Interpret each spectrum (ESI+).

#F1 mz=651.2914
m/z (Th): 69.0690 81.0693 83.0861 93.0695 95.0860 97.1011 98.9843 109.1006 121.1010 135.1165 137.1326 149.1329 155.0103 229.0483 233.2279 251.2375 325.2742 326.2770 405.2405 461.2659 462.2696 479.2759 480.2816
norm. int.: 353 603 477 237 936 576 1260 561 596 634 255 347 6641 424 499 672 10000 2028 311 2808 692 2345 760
ion: - [C6H9+] [C6H11+] - [C7H11+] [C7H13+] [H4O4P+] [C8H13+] [C9H13+] [C10H15+] - - [C3H8O5P+] - - [C17H31O+] [C20H37O3+] - - [C23H42O7P+] - [C23H44O8P+] -
Interpretation: Likely formula C26H52O14P2 ([M+H]+, ion C26H53O14P2+). Class: Glycerophospholipids. (p = 0.83). It comes off at 620 s.
Possible structures for C26H52O14P2 [M+H]+ (probability): 0.19 CCCCCCCC=CCCCCCCCC(=O)OCC(O)COP(=O)(O)OCC(O)COP(=O)(O)OCC(O)CO (in silico); 0.81 none of these

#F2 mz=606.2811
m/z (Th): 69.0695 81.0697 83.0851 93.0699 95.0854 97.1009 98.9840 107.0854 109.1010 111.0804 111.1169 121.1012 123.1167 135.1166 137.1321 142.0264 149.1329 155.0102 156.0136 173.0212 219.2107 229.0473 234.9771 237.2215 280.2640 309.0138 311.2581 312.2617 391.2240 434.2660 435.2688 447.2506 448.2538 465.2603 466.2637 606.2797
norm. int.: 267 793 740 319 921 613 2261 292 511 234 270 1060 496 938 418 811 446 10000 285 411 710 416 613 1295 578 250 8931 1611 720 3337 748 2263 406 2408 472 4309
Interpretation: Mass differences fit C2H8NO4P to 465.2603. By mass alone: 135.1166 C10H15+, 121.1012 C9H13+, 109.1010 C8H13+, 97.1009 C7H13+, 95.0854 C7H11+, 83.0851 C6H11+, 81.0697 C6H9+. It comes off at 621 s.

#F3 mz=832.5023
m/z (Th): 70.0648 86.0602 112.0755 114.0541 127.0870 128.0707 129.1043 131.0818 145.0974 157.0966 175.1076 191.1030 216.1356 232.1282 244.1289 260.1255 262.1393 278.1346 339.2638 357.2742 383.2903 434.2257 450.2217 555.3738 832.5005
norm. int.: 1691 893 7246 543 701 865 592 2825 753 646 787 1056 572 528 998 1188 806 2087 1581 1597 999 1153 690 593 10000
ion: [C4H8N+] [C4H8NO+] [C6H10NO+] [C5H8NO2+] [C6H11N2O+] [C6H10NO2+] - [C5H11N2O2+] [C6H13N2O2+] [C7H13N2O2+] [C7H15N2O3+] - - [C9H18N3O4+] [C10H18N3O4+] [C11H14N7O+] [C10H20N3O5+] - [C19H35N2O3+] [C19H37N2O4+] - - - - [C38H70N7O13+ precursor]
Interpretation: Tentatively CCCCCCCCCCCCCC(=O)NC(CCCN(O)C(C)=O)C(=O)NC(CCCN(O)C(C)=O)C(=O)NC(CO)C(=O)NC(CCCN(O)C(C)=O)C(=O)O or a related isomer (C38H69N7O13, [M+H]+). (p = 0.55). It comes off at 624 s.
Possible structures for C38H69N7O13 [M+H]+ (probability): 0.55 CCCCCCCCCCCCCC(=O)NC(CCCN(O)C(C)=O)C(=O)NC(CCCN(O)C(C)=O)C(=O)NC(CO)C(=O)NC(CCCN(O)C(C)=O)C(=O)O; 0.45 none of these

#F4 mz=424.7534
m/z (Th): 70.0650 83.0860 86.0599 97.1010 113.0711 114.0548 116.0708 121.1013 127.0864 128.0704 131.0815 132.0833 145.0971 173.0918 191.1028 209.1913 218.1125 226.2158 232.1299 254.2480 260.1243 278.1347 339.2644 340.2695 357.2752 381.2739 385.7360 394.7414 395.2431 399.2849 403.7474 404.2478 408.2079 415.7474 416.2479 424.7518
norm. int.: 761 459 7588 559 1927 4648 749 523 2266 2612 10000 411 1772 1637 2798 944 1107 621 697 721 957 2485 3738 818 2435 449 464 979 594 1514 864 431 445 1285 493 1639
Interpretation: By mass alone: 173.0918 C7H13N2O3+, 145.0971 C6H13N2O2+, 131.0815 C5H11N2O2+, 128.0704 C6H10NO2+, 127.0864 C6H11N2O+, 121.1013 C9H13+, 116.0708 C5H10NO2+, 114.0548 C5H8NO2+, 113.0711 C5H9N2O+, 97.1010 C7H13+, 86.0599 C4H8NO+, 70.0650 C4H8N+. It comes off at 626 s.

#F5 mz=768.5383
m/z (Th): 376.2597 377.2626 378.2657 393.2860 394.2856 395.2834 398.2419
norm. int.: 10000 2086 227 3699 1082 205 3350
ion: [C21H34N3O3+] - - [C21H37N4O3+] [C25H36N3O+] - -
Interpretation: Tentatively CC(C)(C)C(=O)Nc1cc(NC(=O)C(C)(C)C)cc(NC(=O)C(C)(C)C)c1 (C21H33N3O3, [2M+NH4]+). This ion alone may not settle the call. (p = 0.54). It comes off at 631 s.

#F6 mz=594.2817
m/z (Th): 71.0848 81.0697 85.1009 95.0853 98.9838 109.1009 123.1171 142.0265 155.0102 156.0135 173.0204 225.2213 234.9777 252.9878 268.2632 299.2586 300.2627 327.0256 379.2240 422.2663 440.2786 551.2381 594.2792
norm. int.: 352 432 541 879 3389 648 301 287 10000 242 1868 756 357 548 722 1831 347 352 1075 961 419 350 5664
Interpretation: By mass alone: 109.1009 C8H13+, 95.0853 C7H11+, 85.1009 C6H13+. It comes off at 637 s.

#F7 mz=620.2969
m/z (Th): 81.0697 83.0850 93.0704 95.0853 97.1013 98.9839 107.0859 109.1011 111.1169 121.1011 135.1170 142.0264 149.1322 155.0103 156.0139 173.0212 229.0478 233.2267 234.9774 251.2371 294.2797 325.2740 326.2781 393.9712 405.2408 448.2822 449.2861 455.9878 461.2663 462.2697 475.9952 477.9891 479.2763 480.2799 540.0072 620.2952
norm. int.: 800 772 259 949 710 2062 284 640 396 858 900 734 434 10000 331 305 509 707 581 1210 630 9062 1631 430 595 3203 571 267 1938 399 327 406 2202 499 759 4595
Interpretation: Mass differences fit C2H8NO4P to 479.2763. By mass alone: 135.1170 C10H15+, 121.1011 C9H13+, 109.1011 C8H13+, 97.1013 C7H13+, 95.0853 C7H11+, 83.0850 C6H11+, 81.0697 C6H9+. It comes off at 641 s.

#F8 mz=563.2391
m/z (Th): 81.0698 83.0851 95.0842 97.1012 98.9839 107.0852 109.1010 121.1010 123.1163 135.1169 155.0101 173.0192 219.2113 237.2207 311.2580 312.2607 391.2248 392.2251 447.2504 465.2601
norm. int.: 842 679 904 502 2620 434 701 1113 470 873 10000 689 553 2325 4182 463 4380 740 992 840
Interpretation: By mass alone: 135.1169 C10H15+, 121.1010 C9H13+, 109.1010 C8H13+, 97.1012 C7H13+, 83.0851 C6H11+, 81.0698 C6H9+. It comes off at 644 s.

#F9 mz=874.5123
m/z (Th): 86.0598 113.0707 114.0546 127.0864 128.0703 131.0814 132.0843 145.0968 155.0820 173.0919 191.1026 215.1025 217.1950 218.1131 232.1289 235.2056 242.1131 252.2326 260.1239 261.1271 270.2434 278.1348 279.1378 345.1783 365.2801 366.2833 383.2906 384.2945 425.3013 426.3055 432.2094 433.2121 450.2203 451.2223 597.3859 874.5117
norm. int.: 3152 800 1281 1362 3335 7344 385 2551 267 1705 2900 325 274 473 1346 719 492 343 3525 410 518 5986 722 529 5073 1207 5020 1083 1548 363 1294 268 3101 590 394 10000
ion: [C4H8NO+] [C5H9N2O+] [C5H8NO2+] [C6H11N2O+] [C6H10NO2+] [C5H11N2O2+] - [C6H13N2O2+] - [C7H13N2O3+] [C7H15N2O4+] [C9H15N2O4+] - [C8H16N3O4+] [C9H18N3O4+] [C16H27O+] [C10H16N3O4+] [C16H30NO+] [C10H18N3O5+] - [C16H32NO2+] - - - [C21H37N2O3+] - - - - - [C17H30N5O8+] - - - - [C40H72N7O14+ precursor]
Interpretation: Best ion formula, uncertain: C40H72N7O14+. (p = 0.59). It comes off at 649 s.
Possible structures for C40H71N7O14 [M+H]+ (probability): 0.12 CCCCCCC=CCCCCCC(O)CC(=O)NC(CCCN(O)C(C)=O)C(=O)NC(CCCN(O)C(C)=O)C(=O)NC(CO)C(=O)NC(CCCN(O)C(C)=O)C(=O)O (in silico); 0.88 none of these

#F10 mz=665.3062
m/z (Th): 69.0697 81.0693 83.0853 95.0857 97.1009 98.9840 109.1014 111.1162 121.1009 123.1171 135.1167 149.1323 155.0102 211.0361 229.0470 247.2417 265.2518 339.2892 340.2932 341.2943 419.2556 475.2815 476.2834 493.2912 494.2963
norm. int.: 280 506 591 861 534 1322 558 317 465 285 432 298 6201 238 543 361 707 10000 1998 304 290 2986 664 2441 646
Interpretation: By mass alone: 109.1014 C8H13+, 97.1009 C7H13+, 95.0857 C7H11+, 83.0853 C6H11+, 81.0693 C6H9+. Ranked ion formulas (unconfirmed): C34H46N2NaO10+ (score 0.16, explains 93%). It comes off at 649 s.

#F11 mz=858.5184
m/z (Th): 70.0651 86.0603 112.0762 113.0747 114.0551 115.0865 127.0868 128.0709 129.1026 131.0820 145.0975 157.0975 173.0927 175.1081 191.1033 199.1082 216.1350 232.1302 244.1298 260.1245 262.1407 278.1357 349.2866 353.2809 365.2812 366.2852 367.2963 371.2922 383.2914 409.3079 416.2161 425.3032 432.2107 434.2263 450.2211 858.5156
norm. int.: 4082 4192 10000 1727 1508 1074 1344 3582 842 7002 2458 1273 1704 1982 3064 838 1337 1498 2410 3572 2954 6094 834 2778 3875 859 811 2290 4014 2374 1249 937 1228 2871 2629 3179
ion: [C4H8N+] [C4H8NO+] [C6H10NO+] - [C5H8NO2+] [C5H11N2O+] [C6H11N2O+] [C6H10NO2+] [C6H13N2O+] [C5H11N2O2+] [C6H13N2O2+] [C7H13N2O2+] [C7H13N2O3+] [C7H15N2O3+] - [C9H15N2O3+] [C9H18N3O3+] [C10H14N7+] - - [C11H16N7O+] [C11H16N7O2+] - [C20H37N2O3+] [C24H35N3+•] - [C21H39N2O3+] [C21H35N6+] - [C24H37N6+] - - - - [C34H28N+] [C40H72N7O13+ precursor]
Interpretation: Best ion formula, uncertain: C40H72N7O13+. (p = 0.54). It comes off at 652 s.

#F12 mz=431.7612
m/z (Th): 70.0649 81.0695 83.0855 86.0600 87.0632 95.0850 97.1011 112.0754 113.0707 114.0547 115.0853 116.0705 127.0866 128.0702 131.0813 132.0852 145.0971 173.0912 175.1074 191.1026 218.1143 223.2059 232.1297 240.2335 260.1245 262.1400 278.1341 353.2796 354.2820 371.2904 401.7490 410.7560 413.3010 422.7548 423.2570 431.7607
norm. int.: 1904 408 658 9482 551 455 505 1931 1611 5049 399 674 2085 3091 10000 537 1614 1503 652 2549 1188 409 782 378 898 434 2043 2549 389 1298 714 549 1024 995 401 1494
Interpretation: By mass alone: 145.0971 C6H13N2O2+, 131.0813 C5H11N2O2+, 128.0702 C6H10NO2+, 127.0866 C6H11N2O+, 116.0705 C5H10NO2+, 114.0547 C5H8NO2+, 113.0707 C5H9N2O+, 112.0754 C6H10NO+, 97.1011 C7H13+, 86.0600 C4H8NO+, 83.0855 C6H11+, 70.0649 C4H8N+. It comes off at 653 s.

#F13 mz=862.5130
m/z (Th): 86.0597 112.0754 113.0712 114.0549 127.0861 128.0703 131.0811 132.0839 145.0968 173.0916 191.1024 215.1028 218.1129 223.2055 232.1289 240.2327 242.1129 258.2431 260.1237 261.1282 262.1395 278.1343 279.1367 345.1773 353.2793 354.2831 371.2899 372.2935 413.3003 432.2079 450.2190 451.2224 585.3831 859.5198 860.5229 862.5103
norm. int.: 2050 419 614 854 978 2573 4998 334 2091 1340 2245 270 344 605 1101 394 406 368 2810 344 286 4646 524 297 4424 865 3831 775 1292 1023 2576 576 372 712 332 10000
ion: [C4H8NO+] [C6H10NO+] [C5H9N2O+] [C5H8NO2+] [C6H11N2O+] [C6H10NO2+] [C5H11N2O2+] - [C6H13N2O2+] [C7H13N2O3+] [C7H15N2O4+] [C9H15N2O4+] [C8H16N3O4+] [C15H27O+] [C9H18N3O4+] [C15H30NO+] [C10H16N3O4+] [C15H32NO2+] [C10H18N3O5+] - [C10H20N3O5+] [C10H20N3O6+] - [C14H25N4O6+] [C20H37N2O3+] - - - [C22H41N2O5+] - - - - - - [C39H72N7O14+ precursor]
Interpretation: Likely formula C39H71N7O14 ([M+H]+, ion C39H72N7O14+). (p = 0.82). It comes off at 653 s.
Possible structures for C39H71N7O14 [M+H]+ (probability): 0.15 CCCCCCCCCCCCC(O)CC(=O)NC(CCCN(O)C(C)=O)C(=O)NC(CCCN(O)C(C)=O)C(=O)NC(CO)C(=O)NC(CCCN(O)C(C)=O)C(=O)O (in silico); 0.85 none of these

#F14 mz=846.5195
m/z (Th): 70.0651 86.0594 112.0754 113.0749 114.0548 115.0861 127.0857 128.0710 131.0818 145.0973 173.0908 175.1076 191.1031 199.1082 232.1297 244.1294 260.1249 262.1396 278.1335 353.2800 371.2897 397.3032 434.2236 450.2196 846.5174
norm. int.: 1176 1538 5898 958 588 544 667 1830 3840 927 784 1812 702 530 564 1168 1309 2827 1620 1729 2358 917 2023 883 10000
ion: [C4H8N+] [C4H8NO+] [C6H10NO+] - [C5H8NO2+] [C5H11N2O+] [C6H11N2O+] [C6H10NO2+] [C5H11N2O2+] [C6H13N2O2+] - [C7H15N2O3+] - [C9H15N2O3+] - - - [C10H20N3O5+] - [C20H37N2O3+] [C20H39N2O4+] [C17H41N4O6+] - - [C39H72N7O13+ precursor]
Interpretation: Best ion formula, uncertain: C39H72N7O13+. (p = 0.65). It comes off at 655 s.

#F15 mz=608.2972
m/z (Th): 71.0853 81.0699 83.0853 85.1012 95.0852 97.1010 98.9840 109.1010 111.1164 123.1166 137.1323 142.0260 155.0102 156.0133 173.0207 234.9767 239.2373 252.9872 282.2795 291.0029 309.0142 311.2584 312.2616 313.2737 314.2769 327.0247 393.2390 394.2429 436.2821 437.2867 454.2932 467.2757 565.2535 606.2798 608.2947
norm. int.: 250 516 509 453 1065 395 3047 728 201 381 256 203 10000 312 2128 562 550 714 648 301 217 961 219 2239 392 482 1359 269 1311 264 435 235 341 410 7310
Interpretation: Ranked ion formulas (unconfirmed): C24H52NO12P2+ (score 0.56, explains 100%); C29H48NNaO9P+ (score 0.12, explains 100%). If right, neutral C24H51NO12P2, [M+H]+. Assuming C24H52NO12P2+: fragment formulas: 454.2932 C21H45NO7P+, 436.2821 C21H43NO6P+, 393.2390 C19H38O6P+, 327.0247 C6H17O11P2+, 313.2737 C19H37O3+, 311.2584 C19H35O3+, 282.2795 C18H36NO+, 252.9872 C3H11O9P2+, 239.2373 C16H31O+, 234.9767 C3H9O8P2+, 173.0207 C3H10O6P+, 155.0102 C3H8O5P+, 109.1010 C8H13+, 98.9840 H4O4P+, 95.0852 C7H11+, 85.1012 C6H13+, 83.0853 C6H11+, 81.0699 C6H9+. It comes off at 655 s.

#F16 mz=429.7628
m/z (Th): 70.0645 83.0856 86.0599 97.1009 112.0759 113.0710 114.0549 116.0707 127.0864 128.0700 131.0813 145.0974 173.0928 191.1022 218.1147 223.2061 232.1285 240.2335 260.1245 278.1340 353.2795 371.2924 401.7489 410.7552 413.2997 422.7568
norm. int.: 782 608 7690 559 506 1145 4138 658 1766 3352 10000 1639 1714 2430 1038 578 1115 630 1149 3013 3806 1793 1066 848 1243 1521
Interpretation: By mass alone: 145.0974 C6H13N2O2+, 131.0813 C5H11N2O2+, 127.0864 C6H11N2O+, 116.0707 C5H10NO2+, 114.0549 C5H8NO2+, 113.0710 C5H9N2O+, 112.0759 C6H10NO+, 97.1009 C7H13+, 86.0599 C4H8NO+, 83.0856 C6H11+, 70.0645 C4H8N+. It comes off at 657 s.

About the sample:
Organism: Vibrio coralliilyticus
Mass spectrometer: impact II
Material: bacterial culture from coral isolate
Extract: fresh (wet) material
